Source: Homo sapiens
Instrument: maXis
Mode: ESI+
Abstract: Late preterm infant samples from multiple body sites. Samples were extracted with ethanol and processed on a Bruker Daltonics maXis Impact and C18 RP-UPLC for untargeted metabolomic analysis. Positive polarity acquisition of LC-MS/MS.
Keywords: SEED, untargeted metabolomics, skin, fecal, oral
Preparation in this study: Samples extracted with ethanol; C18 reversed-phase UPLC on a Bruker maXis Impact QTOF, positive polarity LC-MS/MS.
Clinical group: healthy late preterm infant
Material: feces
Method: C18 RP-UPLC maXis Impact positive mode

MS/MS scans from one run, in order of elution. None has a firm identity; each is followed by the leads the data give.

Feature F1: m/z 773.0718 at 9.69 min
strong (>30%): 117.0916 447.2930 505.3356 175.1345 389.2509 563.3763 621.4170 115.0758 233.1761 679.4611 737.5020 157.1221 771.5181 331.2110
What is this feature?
Formula: undetermined. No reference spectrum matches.

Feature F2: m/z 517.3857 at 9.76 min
strong (>30%): 233.1144 [C12H18NaO3+] 517.3843 [C30H54NaO5+ (precursor)]
medium (5-30%): 235.1293 [C12H20NaO3+] 234.1176
weak (<5%): 321.2828 [C21H37O2+] 233.0826 515.4036 81.0687
Identity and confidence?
C30H54NaO5+; most likely C30H54O5 as [M+Na]+. No structure assigned. (p = 0.88)

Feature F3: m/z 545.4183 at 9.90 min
strong (>30%): 261.1467 [C14H22NaO3+] 545.4160 [C32H58NaO5+ (precursor)]
medium (5-30%): 337.1015 262.1506 389.2509 409.2677 263.1559 447.2878
weak (<5%): 115.0771 [C6H11O2+] 249.0649 232.1170 351.2281 203.0926 209.0149
What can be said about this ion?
Best ion formula, uncertain: C32H58NaO5+. This scan alone may not settle the call. (p = 0.78)

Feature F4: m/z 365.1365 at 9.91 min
strong (>30%): 365.1361 [C20H22NaO5+ (precursor)]
medium (5-30%): 243.1005 161.1356 95.0856 [C7H11+] 147.1167
weak (<5%): 149.1339 [C11H17+] 109.1032 [C8H13+] 135.1178 [C10H15+] 107.0843 119.0870 [C9H11+] 163.1527 105.0344 [C7H5O+] 105.0667 175.1452
Annotation?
Best ion formula, uncertain: C20H22NaO5+. This scan alone may not settle the call. (p = 0.86)

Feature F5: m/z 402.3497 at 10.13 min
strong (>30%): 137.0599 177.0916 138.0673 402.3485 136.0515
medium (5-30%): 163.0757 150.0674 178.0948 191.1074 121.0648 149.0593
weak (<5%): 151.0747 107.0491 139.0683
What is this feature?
Ranked ion formulas (unconfirmed): C25H44N3O+ (83% of fragment height). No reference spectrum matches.

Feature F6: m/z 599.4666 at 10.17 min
strong (>30%): 411.3625 [C29H47O+] 412.3661
medium (5-30%): 317.1724
weak (<5%): 413.3686 318.1790 599.4589 597.4719 309.2807
What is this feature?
C38H63O5+; most likely C38H62O5 as [M+H]+. No structure assigned. (p = 0.74).
Candidates for C38H62O5 [M+H]+, with the chance of each: 0.15 CCC(CCC(C)C1CCC2C3C(=O)C=C4CC(OC(=O)CCCCCCCC(=O)O)CCC4(C)C3CCC12C)C(C)C (in silico) | 0.85 other

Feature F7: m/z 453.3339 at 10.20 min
strong (>30%): 187.0375 [C9H8NaO3+]
medium (5-30%): 453.3346 [C28H46NaO3+ (precursor)] 188.0409 205.0489 270.3120
weak (<5%): 184.1336 318.7941 149.0593 451.3747
What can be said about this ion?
Best ion formula, uncertain: C28H46NaO3+. (p = 0.58).
Candidates for C28H46O3 [M+Na]+, with the chance of each: 0.11 Cc1c(O)cc2c(c1C=O)OC(C)(CCCC(C)CCCC(C)CCCC(C)C)CC2 | 0.10 Cc1cc(O)c(C=O)c2c1OC(C)(CCCC(C)CCCC(C)CCCC(C)C)CC2 | 0.06 CC(=O)c1c(O)ccc2c1OC(C)(CCCC(C)CCCC(C)CCCC(C)C)CC2 | 0.04 CC(=O)c1cc2c(cc1O)OC(C)(CCCC(C)CCCC(C)CCCC(C)C)CC2 | 0.69 other

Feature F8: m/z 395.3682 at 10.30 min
strong (>30%): 159.1180 [C12H15+] 145.1010 [C11H13+] 133.1014 [C10H13+] 395.3695 [C29H47+ (precursor)] 200.2039 147.1186 [C11H15+]
medium (5-30%): 95.0853 [C7H11+] 109.1011 [C8H13+] 157.1006 [C12H13+] 105.0718 [C8H9+] 149.1336 [C11H17+] 131.0867 [C10H11+] 121.1027 [C9H13+] 228.2336
What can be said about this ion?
Best ion formula, uncertain: C29H47+. Likely class: Steroids and steroid derivatives. (p = 0.88).
Candidates, with the chance of each: 0.19 Ikshusterol, CCC(CCC(C)C1CCC2C3C(O)C=C4CC(O)CCC4(C)C3CCC12C)C(C)C as [M+H-2H2O]+ | 0.04 Stigmast-4-ene-3,6-diol, CCC(CCC(C)C1CCC2C3CC(O)C4=CC(O)CCC4(C)C3CCC12C)C(C)C as [M+H-2H2O]+ | 0.04 CCC(CCC(C)C1CCC2C3C=CC4=CC=CCC4(C)C3CCC12C)C(C)C as [M+H]+ | 0.73 other

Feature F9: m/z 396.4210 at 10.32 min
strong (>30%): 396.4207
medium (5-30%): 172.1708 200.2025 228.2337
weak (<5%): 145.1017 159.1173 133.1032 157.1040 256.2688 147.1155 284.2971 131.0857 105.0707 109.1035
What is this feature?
Best ion formula, uncertain: C26H54NO+.

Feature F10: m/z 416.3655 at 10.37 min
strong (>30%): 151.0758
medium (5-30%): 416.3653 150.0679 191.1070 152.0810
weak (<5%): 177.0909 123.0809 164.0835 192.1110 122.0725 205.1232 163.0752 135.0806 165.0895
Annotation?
Ranked ion formulas (unconfirmed): C26H46N3O+ (96% of fragment height); C24H51NO2P+ (83% of fragment height). Top candidate: [M+H]+ of C26H45N3O. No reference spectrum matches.

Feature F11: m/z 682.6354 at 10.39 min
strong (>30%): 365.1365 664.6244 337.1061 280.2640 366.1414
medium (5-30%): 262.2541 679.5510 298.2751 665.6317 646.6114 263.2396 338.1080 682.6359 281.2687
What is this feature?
Ion formula C42H84NO5+; adduct and structure open.

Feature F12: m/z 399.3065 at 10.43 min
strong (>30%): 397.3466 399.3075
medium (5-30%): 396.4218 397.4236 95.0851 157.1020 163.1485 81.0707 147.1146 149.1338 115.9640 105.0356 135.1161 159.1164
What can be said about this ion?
By mass alone: 149.1338 C11H17+, 81.0707 C6H9+. Formula: undetermined. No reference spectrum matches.

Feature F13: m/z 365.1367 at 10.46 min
strong (>30%): 365.1370 [C20H22NaO5+ (precursor)] 147.1172 [C11H15+]
medium (5-30%): 161.1326 [C12H17+] 105.0714 [C8H9+] 109.1021 [C8H13+] 135.1194 95.0861 [C7H11+] 175.1486 [C13H19+] 121.1024 [C9H13+] 93.0710 [C7H9+] 119.0859 [C9H11+] 149.1340 [C11H17+] 81.0698 [C6H9+] 123.1179 [C9H15+]
What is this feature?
C20H22NaO5+; most likely C20H22O5 as [M+Na]+. No structure assigned. (p = 0.70).
Candidates for C20H22O5 [M+Na]+, with the chance of each: 0.14 Di(propylene glycol) dibenzoate, CC(COCC(C)OC(=O)c1ccccc1)OC(=O)c1ccccc1 | 0.04 (5-benzoyloxy-3-hydroxy-3-methylpentyl) benzoate, CC(O)(CCOC(=O)c1ccccc1)CCOC(=O)c1ccccc1 | 0.82 other

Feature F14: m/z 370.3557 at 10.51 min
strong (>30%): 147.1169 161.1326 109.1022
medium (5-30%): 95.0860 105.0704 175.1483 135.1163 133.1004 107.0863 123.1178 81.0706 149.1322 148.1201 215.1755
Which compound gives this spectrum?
Best ion formula, uncertain: C27H45+. What was isolated is the M+1 isotope of that ion. (p = 0.84)

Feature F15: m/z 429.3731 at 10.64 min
strong (>30%): 165.0913 [C10H13O2+]
medium (5-30%): 164.0834 205.1226 [C13H17O2+] 166.0948 177.0912 [C11H13O2+] 191.1074 [C12H15O2+] 163.1123 [C11H15O+] 429.3732 [C29H49O2+ (precursor)] 149.0966 [C10H13O+] 137.0965 [C9H13O+]
weak (<5%): 219.1388 [C14H19O2+] 136.0881 175.1121 233.1524
Which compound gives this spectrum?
C29H49O2+; most likely C29H48O2 as [M+H]+. No structure assigned. Likely class: Prenol lipids. (p = 0.74).
Candidates for C29H48O2 [M+H]+, with the chance of each: 0.30 C=C(C)CCCC(C)CCCC(C)CCCC1(C)CCc2c(C)c(O)c(C)c(C)c2O1 | 0.03 C=C(C)C(CCC(C)CCCC(C)C)CCC1(C)CCc2c(C)c(O)c(C)c(C)c2O1 | 0.67 other
